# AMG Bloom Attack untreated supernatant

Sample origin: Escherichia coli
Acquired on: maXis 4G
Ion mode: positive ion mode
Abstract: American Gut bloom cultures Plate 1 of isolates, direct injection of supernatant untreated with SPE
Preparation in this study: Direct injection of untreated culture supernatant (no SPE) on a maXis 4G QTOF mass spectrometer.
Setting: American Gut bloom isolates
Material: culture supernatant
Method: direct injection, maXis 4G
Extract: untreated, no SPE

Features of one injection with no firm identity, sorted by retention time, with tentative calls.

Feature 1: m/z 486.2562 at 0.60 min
86.0959|0.204 C5H12N+
131.1181|0.094 C6H15N2O+
225.1241|0.041 C11H17N2O3+
242.1502|0.202 C11H20N3O3+
245.1136|1.000 C10H17N2O5+
246.1169|0.102
Interpretation: Ion formula probably C21H36N5O8+. Confidence 0.82.

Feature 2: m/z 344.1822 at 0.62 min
84.0443|0.059 C4H6NO+
86.0958|0.086 C5H12N+
102.0545|0.056 C4H8NO2+
116.0690|0.043
118.0854|0.071 C5H12NO2+
183.1128|0.111 C9H15N2O2+
185.1655|0.062 C10H21N2O+
199.1082|0.619 C9H15N2O3+
200.1098|0.087
213.1599|0.037
227.1037|0.978 C10H15N2O4+
228.1044|0.090
229.1190|0.431 C10H17N2O4+
230.1180|0.039
245.1168|0.034
247.1291|0.240 C10H19N2O5+ loss of C5H7NO
326.1712|0.059 C15H24N3O5+ loss of H2O
344.1825|1.000 precursor
Interpretation: Tentatively Pro-Glu-Val, CC(C)C(NC(=O)C(CCC(=O)O)NC(=O)C1CCCN1)C(=O)O or a related isomer (C15H25N3O6, [M+H]+). Likely class: Carboxylic acids and derivatives. Confidence 0.64.
Ranked candidates for C15H25N3O6 [M+H]+: Pro-Glu-Val, CC(C)C(NC(=O)C(CCC(=O)O)NC(=O)C1CCCN1)C(=O)O, p=0.64; none of these, p=0.36

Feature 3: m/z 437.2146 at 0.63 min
83.0600|0.024 C4H7N2+
84.0441|0.030 C4H6NO+
84.0805|0.026 C5H10N+
86.0963|0.152 C5H12N+
93.0450|0.021 C5H5N2+
95.0608|0.021 C5H7N2+
110.0710|0.484 C5H8N3+
111.0722|0.033
126.0894|0.025
129.1013|0.022
136.0749|0.027 C8H10NO+
154.0873|0.038 C8H12NO2+
156.0765|0.509 C6H10N3O2+
157.0808|0.040
203.1030|0.054
391.2093|0.030 C18H27N6O4+ loss of CH2O2
419.2069|0.041 C19H27N6O5+ loss of H2O
437.2151|1.000 precursor
Interpretation: C19H29N6O6+; most likely C19H30N6O7 as [M+H-H2O]+. No structure assigned. Likely class: Polypeptides. This scan alone may not settle the call. Confidence 0.84.
Ranked candidates for C19H30N6O7 [M+H-H2O]+: CCC(C)C(NC(=O)CNC(=O)C(N)CCC(=O)O)C(=O)NC(Cc1cnc[nH]1)C(=O)O (in silico), p=0.11; none of these, p=0.89

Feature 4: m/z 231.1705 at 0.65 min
86.0959|1.000 C5H12N+
87.0988|0.053
231.1695|0.164 precursor
Interpretation: Tentatively H-Ile-Val-OH, CCC(C)C(N)C(=O)NC(C(=O)O)C(C)C or a related isomer (C11H22N2O3, [M+H]+). Likely class: Carboxylic acids and derivatives. Confidence 0.51.
Ranked candidates for C11H22N2O3 [M+H]+: H-Ile-Val-OH, CCC(C)C(N)C(=O)NC(C(=O)O)C(C)C, p=0.51; Leucylvaline, CC(C)CC(N)C(=O)NC(C(=O)O)C(C)C, p=0.06; none of these, p=0.43

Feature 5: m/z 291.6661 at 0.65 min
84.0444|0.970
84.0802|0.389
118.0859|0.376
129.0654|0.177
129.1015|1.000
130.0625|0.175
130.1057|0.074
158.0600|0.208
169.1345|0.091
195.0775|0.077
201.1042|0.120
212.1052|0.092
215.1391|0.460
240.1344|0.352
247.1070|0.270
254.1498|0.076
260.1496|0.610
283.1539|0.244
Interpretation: Low-mass fragments fit 84.0802 C5H10N+, 84.0444 C4H6NO+.

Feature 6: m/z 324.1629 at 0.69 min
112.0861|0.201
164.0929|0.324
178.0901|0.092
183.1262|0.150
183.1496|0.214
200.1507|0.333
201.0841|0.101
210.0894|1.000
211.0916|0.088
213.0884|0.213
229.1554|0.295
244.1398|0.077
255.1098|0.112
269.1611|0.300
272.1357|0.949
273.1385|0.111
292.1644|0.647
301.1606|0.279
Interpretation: Unknown.

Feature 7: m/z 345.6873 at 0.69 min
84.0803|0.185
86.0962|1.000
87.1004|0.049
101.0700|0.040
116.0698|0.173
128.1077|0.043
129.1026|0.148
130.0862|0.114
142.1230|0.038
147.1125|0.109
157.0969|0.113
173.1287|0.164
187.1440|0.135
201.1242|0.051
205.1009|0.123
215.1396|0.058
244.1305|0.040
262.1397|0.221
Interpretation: Low-mass fragments fit 116.0698 C5H10NO2+, 86.0962 C5H12N+, 84.0803 C5H10N+.

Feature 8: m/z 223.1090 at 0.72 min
84.0449|0.285 C4H6NO+
86.0968|0.129 C5H12N+
103.0536|0.047 C8H7+
115.0870|0.076 C5H11N2O+
119.0713|0.103 C5H11O3+
120.0806|1.000 C8H10N+
121.0832|0.066
129.1035|0.047
130.0500|0.341 C5H8NO3+ loss of C6H7N
158.0978|0.117
166.0864|0.641 C9H12NO2+ loss of C2H3NO
167.0889|0.070
173.1284|0.243
176.1073|0.492
177.1041|0.278
185.1643|0.079
201.1240|0.081
223.1072|0.153 precursor
Interpretation: Tentatively Glycyl-phenylalanine, NCC(=O)NC(Cc1ccccc1)C(=O)O or a related isomer (C11H14N2O3, [M+H]+). Likely class: Carboxylic acids and derivatives. Confidence 0.69.
Ranked candidates for C11H14N2O3 [M+H]+: Glycyl-phenylalanine, NCC(=O)NC(Cc1ccccc1)C(=O)O, p=0.33; none of these, p=0.67

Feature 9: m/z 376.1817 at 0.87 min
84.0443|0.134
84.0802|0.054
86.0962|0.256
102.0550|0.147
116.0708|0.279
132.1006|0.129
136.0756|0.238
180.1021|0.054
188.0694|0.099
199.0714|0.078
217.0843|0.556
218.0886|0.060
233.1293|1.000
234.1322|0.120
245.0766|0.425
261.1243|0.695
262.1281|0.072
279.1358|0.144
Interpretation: Low-mass fragments fit 116.0708 C5H10NO2+, 102.0550 C4H8NO2+, 86.0962 C5H12N+, 84.0802 C5H10N+, 84.0443 C4H6NO+.

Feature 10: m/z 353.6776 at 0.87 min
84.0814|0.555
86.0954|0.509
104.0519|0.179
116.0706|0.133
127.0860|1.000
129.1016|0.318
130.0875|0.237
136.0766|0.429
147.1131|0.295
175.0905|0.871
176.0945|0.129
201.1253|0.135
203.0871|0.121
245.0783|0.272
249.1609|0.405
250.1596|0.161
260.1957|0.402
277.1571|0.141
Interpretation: Low-mass fragments fit 136.0766 C8H10NO+, 116.0706 C5H10NO2+, 84.0814 C5H10N+.

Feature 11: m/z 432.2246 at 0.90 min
86.0964|0.035
118.0651|0.117 C8H8N+
132.0802|0.051 C9H10N+
141.1028|0.046 C7H13N2O+
142.0636|0.034
143.0743|0.047
144.0806|0.100 C10H10N+
146.0598|0.307 C9H8NO+
147.0639|0.038
159.0919|0.064 C10H11N2+
170.0610|0.043 C11H8NO+
188.0708|1.000 C11H10NO2+
189.0763|0.124
205.0979|0.424 C11H13N2O2+
206.1013|0.063
211.1072|0.041 C10H15N2O3+
228.1345|0.033
244.1287|0.035
Interpretation: Tentatively CC(C)CC(NC(=O)C(N)CC(N)=O)C(=O)NC(Cc1c[nH]c2ccccc12)C(=O)O or a related isomer (C21H29N5O5, [M+H]+). Likely class: Polypeptides. Confidence 0.52.
Ranked candidates for C21H29N5O5 [M+H]+: CC(C)CC(NC(=O)C(N)CC(N)=O)C(=O)NC(Cc1c[nH]c2ccccc12)C(=O)O, p=0.23; CCC(C)C(NC(=O)C(N)CC(N)=O)C(=O)NC(Cc1c[nH]c2ccccc12)C(=O)O, p=0.07; none of these, p=0.70

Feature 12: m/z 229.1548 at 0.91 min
84.0815|0.035
85.0398|0.131 C3H5N2O+
86.0958|0.593 C5H12N+
87.0989|0.067
113.0351|0.066 C4H5N2O2+
113.1090|0.061
116.0706|1.000 C5H10NO2+
117.0754|0.054
141.1023|0.422 C7H13N2O+ loss of C4H8O2
169.0978|0.115 C8H13N2O2+ loss of C3H8O
183.1148|0.080
211.1083|0.855
212.1121|0.084
229.1543|0.348 precursor
Interpretation: Tentatively 1-[(2S)-2-aminohexanoyl]pyrrolidine-2-carboxylic acid, CCCCC(N)C(=O)N1CCCC1C(=O)O or a related isomer (C11H20N2O3, [M+H]+). Likely class: Carboxylic acids and derivatives. Confidence 0.50.

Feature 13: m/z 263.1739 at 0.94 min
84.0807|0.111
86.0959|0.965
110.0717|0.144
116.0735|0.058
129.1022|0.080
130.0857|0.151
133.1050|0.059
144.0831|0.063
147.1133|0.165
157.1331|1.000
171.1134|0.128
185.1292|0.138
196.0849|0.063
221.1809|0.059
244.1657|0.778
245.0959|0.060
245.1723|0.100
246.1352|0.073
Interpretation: Low-mass fragments fit 86.0959 C5H12N+, 84.0807 C5H10N+.

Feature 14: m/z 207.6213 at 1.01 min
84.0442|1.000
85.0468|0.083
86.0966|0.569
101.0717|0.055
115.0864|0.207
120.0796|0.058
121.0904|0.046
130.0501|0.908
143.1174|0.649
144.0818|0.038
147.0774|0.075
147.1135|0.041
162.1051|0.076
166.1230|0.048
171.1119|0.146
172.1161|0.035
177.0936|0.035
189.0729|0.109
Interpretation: Unassigned.

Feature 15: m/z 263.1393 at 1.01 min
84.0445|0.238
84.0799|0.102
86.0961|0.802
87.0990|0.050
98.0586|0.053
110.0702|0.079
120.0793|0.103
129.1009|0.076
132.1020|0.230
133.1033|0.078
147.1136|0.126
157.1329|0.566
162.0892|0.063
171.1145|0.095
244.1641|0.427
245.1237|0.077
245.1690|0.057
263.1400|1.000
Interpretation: Low-mass fragments fit 86.0961 C5H12N+, 84.0799 C5H10N+, 84.0445 C4H6NO+.

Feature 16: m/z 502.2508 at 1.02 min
86.0959|0.039
129.1018|0.038
187.1079|1.000 C8H15N2O3+
188.1115|0.096
189.0873|0.039
199.0710|0.056 C8H11N2O4+
199.1092|0.066 C9H15N2O3+
217.0806|0.073
227.1024|0.151 C10H15N2O4+
229.1159|0.054 C5H17N4O6+
244.1313|0.083
298.1407|0.091 C13H20N3O5+
316.1494|0.037
326.1730|0.038
331.1642|0.070 C18H23N2O4+
344.1815|0.542 C15H26N3O6+
345.1837|0.093
500.2735|0.049
Interpretation: Ion formula probably C21H36N5O9+. This scan alone may not settle the call. Confidence 0.71.
Ranked candidates for C21H35N5O9 [M+H]+: CC(N)C(=O)NC(CO)C(=O)N1CCCC1C(=O)NC(CCC(=O)O)C(=O)NC(C(=O)O)C(C)C (in silico), p=0.12; none of these, p=0.88

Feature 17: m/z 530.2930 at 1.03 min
86.0964|0.456 C5H12N+
129.1017|0.193 C6H13N2O+
130.0504|0.214 C5H8NO3+
136.0391|0.151 C7H6NO2+
147.0772|0.422 C5H11N2O3+
185.0557|0.183 C7H9N2O4+
202.0814|0.153
244.0954|0.293 C10H10N7O+
244.1290|1.000 C10H18N3O4+
261.1204|0.742 C9H17N4O5+
318.1281|0.126
360.1837|0.120 C9H26N7O8+
384.2273|0.292
400.1818|0.135 C16H26N5O7+
417.2106|0.139 C16H29N6O7+
510.2553|0.172
528.2747|0.466
530.2932|0.744 precursor
Interpretation: Tentatively CCC(C)C(N)C(=O)NCC(=O)NC(C(=O)NC(CC(N)=O)C(=O)NC(CCC(N)=O)C(=O)O)C(C)C or a related isomer (C22H39N7O8, [M+H]+). Likely class: Polypeptides. Confidence 0.51.
Ranked candidates for C22H39N7O8 [M+H]+: CCC(C)C(N)C(=O)NCC(=O)NC(C(=O)NC(CC(N)=O)C(=O)NC(CCC(N)=O)C(=O)O)C(C)C, p=0.18; CC(C)CC(N)C(=O)NCC(=O)NC(C(=O)NC(CC(N)=O)C(=O)NC(CCC(N)=O)C(=O)O)C(C)C (in silico), p=0.03; none of these, p=0.79

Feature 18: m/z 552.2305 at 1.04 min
136.0756|0.461 C8H10NO+
137.0787|0.052
159.0766|0.047 C6H11N2O3+
203.1027|1.000 C8H15N2O4+
204.1056|0.094
305.1129|0.037
350.1349|0.082 C16H20N3O6+
366.1667|0.117 C17H24N3O6+
447.1904|0.034
552.2274|0.049 precursor
Interpretation: Tentatively CC(NC(=O)C(N)CC(=O)O)C(=O)NC(Cc1ccc(O)cc1)C(=O)N1CCCC1C(=O)NC(CO)C(=O)O or a related isomer (C24H33N5O10, [M+H]+). Likely class: Polypeptides. Confidence 0.54.
Ranked candidates for C24H33N5O10 [M+H]+: CC(NC(=O)C(N)CC(=O)O)C(=O)NC(Cc1ccc(O)cc1)C(=O)N1CCCC1C(=O)NC(CO)C(=O)O, p=0.54; none of these, p=0.46

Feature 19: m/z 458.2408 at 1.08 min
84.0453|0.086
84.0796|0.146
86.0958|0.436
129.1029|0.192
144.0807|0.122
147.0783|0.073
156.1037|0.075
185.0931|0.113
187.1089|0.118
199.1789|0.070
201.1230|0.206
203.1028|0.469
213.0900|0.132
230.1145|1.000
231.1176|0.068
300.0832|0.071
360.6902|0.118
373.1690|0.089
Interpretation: Low-mass fragments fit 144.0807 C10H10N+, 129.1029 C6H13N2O+, 86.0958 C5H12N+, 84.0453 C4H6NO+.

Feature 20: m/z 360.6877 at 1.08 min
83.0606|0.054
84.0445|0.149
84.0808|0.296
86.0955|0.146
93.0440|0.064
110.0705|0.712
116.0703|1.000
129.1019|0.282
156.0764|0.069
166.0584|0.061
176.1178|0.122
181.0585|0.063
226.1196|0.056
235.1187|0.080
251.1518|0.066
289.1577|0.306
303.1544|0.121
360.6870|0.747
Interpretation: Low-mass fragments fit 156.0764 C6H10N3O2+, 116.0703 C5H10NO2+, 86.0955 C5H12N+, 84.0808 C5H10N+, 84.0445 C4H6NO+, 83.0606 C4H7N2+.

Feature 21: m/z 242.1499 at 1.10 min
84.0441|0.179 C4H6NO+
86.0959|0.397 C5H12N+
129.0649|0.172
197.1284|1.000 C10H17N2O2+ loss of CH3NO
198.1318|0.101
225.1232|0.953 C11H17N2O3+ loss of NH3
226.1269|0.129
242.1503|0.069 precursor
Interpretation: Tentatively CC(C)CC1NC(=O)C(CCC(N)=O)NC1=O or a related isomer (C11H19N3O3, [M+H]+). Likely class: Carboxylic acids and derivatives. Confidence 0.63.
Ranked candidates for C11H19N3O3 [M+H]+: CC(C)CC1NC(=O)C(CCC(N)=O)NC1=O, p=0.63; 3-(5-butan-2-yl-3,6-dioxopiperazin-2-yl)propanamide, CCC(C)C1NC(=O)C(CCC(N)=O)NC1=O (in silico), p=0.03; none of these, p=0.34

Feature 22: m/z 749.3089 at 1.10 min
102.0552|0.078 C4H8NO2+
120.0804|1.000 C8H10N+
130.0504|0.078 C5H8NO3+
147.0756|0.122
165.1012|0.378 C7H11N5+•
181.0652|0.066 C13H9O+
186.0957|0.104
198.0869|0.074 C8H12N3O3+
242.0804|0.076 C14H12NO3+
244.1327|0.084 C15H18NO2+
274.1390|0.063 C11H20N3O5+
276.1341|0.272 C14H18N3O3+
311.0858|0.074
345.1550|0.079
457.1558|0.069
474.1967|0.125
603.2387|0.100
749.3121|0.547 precursor
Interpretation: C32H45N8O13+; most likely C32H44N8O13 as [M+H]+. No structure assigned. Confidence 0.85.
Ranked candidates: C=C(NC(=O)C(CCC(N)=O)NC(=O)C(N)Cc1ccccc1)C(=O)NC(CCC(=O)O)C(=O)NC(CCC(=O)O)C(=O)NC(CCC(N)=O)C(=O)O as [M+H]+ (in silico), p=0.16; NC(=O)CCC(NC(=O)C(CCC(=O)O)NC(=O)C(CCC(=O)O)NC(=O)C(CO)NC(=O)C(CCC(N)=O)NC(=O)C(N)Cc1ccccc1)C(=O)O as [M+H-H2O]+, p=0.10; none of these, p=0.74

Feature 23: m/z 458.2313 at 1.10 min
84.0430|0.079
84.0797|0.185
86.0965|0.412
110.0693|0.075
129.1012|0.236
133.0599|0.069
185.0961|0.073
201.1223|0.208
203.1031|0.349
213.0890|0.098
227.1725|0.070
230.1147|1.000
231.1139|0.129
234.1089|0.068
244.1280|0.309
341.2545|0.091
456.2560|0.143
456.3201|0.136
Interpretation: Low-mass fragments fit 86.0965 C5H12N+.

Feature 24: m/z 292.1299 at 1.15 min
86.0963|0.065 C5H12N+
115.0522|0.138
118.0644|0.155 C8H8N+
130.0659|0.142 C9H8N+
132.0820|0.103 C9H10N+
136.0749|0.365 C8H10NO+
142.0641|0.068
144.0820|0.139 C10H10N+
146.0599|0.448 C9H8NO+
159.0920|0.164 C10H11N2+
170.0588|0.113
182.0820|0.101 C9H12NO3+
188.0704|1.000 C11H10NO2+
189.0755|0.152
205.0981|0.732 C11H13N2O2+ loss of C3H5NO2
206.0993|0.129
246.1231|0.121 C13H16N3O2+ loss of CH2O2
292.1322|0.314 precursor
Interpretation: Likely NC(CO)C(=O)NC(Cc1c[nH]c2ccccc12)C(=O)O or a close isomer (C14H17N3O4, [M+H]+). Likely class: Carboxylic acids and derivatives. Confidence 0.74.
Ranked candidates for C14H17N3O4 [M+H]+: NC(CO)C(=O)NC(Cc1c[nH]c2ccccc12)C(=O)O, p=0.74; NC(COC(=O)C(N)Cc1c[nH]c2ccccc12)C(=O)O, p=0.04; none of these, p=0.22

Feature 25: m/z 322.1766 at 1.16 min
120.0803|1.000 C8H10N+
121.0833|0.071
219.1492|0.414 C13H19N2O+
220.1524|0.056
223.1091|0.395 C11H15N2O3+ loss of C5H9NO
224.1125|0.037
247.1440|0.164 C14H19N2O2+ loss of C2H5NO2
Interpretation: Likely Val-Phe-Gly, CC(C)C(N)C(=O)NC(Cc1ccccc1)C(=O)NCC(=O)O or a close isomer (C16H23N3O4, [M+H]+). Likely class: Polypeptides. Confidence 0.79.
Ranked candidates for C16H23N3O4 [M+H]+: Val-Phe-Gly, CC(C)C(N)C(=O)NC(Cc1ccccc1)C(=O)NCC(=O)O, p=0.79; none of these, p=0.21
